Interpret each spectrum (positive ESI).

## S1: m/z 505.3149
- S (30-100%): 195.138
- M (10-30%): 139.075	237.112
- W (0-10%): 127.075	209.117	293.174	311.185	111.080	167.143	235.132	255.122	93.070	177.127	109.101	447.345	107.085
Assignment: Small ions: 127.075 C7H11O2+. It comes off at 664 s.

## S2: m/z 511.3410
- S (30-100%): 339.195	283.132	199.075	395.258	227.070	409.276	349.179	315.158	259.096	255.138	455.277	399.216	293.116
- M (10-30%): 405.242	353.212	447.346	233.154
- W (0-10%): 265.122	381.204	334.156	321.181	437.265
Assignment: Not annotated. It comes off at 666 s.

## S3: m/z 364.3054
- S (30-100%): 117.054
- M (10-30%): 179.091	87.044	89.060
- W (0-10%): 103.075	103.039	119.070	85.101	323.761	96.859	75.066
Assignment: Small ions: 117.054 C5H9O3+, 103.075 C5H11O2+, 89.060 C4H9O2+, 87.044 C4H7O2+. It comes off at 671 s.

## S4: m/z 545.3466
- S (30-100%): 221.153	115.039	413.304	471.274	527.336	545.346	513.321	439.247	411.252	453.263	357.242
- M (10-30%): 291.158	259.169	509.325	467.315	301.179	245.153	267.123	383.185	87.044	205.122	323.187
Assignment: Small ions: 115.039 C5H7O3+, 87.044 C4H7O2+. It comes off at 673 s.

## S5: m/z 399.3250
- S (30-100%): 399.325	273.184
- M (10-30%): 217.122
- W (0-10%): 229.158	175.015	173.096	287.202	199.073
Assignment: Unassigned. It comes off at 694 s.

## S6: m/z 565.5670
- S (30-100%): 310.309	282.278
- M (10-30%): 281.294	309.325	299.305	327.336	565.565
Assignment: Unassigned. It comes off at 737 s.

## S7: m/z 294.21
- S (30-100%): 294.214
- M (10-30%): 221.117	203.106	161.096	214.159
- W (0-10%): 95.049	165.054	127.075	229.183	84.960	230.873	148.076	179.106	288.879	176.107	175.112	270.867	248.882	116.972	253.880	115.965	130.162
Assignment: Unknown. It comes off at 786 s.
